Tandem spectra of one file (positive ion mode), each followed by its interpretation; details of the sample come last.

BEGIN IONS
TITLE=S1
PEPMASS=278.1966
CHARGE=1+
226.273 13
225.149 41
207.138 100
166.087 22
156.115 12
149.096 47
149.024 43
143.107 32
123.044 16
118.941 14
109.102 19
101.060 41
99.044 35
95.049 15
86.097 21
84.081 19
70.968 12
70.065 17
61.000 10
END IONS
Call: The ion is C13H28NO5+. This scan alone may not settle the call. (p = 0.94). Retention time: 1.6 min.
Peaks:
  95.049 C6H7O+
  99.044 C5H7O2+
  101.060 C5H9O2+
  109.102 C8H13+
  123.044 C7H7O2+
  143.107 C8H15O2+
  149.096 C10H13O+
  207.138 C13H19O2+
  225.149 C13H21O3+

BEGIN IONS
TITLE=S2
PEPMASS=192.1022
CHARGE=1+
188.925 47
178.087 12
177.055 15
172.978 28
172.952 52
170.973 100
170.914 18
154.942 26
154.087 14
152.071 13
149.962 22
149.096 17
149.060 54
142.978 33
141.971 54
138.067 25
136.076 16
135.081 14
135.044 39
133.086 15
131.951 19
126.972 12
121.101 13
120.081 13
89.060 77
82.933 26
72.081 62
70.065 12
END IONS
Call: Ion formula probably C11H14NO2+. Much of the strong signal is not assigned to this ion. Retention time: 1.6 min.

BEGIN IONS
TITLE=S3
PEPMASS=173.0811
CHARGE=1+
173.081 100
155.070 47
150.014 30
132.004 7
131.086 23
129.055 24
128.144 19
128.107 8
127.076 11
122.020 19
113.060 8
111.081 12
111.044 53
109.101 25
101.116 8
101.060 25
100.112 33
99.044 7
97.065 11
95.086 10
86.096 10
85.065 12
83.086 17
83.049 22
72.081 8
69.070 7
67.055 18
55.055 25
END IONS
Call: Mass differences fit H2O to 155.070, CH2O2 to 127.076, C2H4O2 to 113.060. Small ions: 155.070 C8H11O3+, 129.055 C6H9O3+, 127.076 C7H11O2+, 113.060 C6H9O2+, 111.081 C7H11O+, 111.044 C6H7O2+, 101.060 C5H9O2+, 99.044 C5H7O2+, 97.065 C6H9O+, 95.086 C7H11+, 85.065 C5H9O+, 83.086 C6H11+, 83.049 C5H7O+, 69.070 C5H9+, 67.055 C5H7+, 55.055 C4H7+. Retention time: 2.7 min.

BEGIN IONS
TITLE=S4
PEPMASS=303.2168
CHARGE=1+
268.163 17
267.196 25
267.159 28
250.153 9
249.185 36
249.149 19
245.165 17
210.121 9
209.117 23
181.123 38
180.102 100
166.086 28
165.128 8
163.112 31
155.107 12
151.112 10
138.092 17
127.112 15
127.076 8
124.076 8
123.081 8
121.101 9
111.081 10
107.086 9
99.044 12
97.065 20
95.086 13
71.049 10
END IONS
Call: Ion formula probably C16H31O5+. This ion alone may not settle the call. Much of the strong signal is not assigned to this ion. Retention time: 3.1 min.
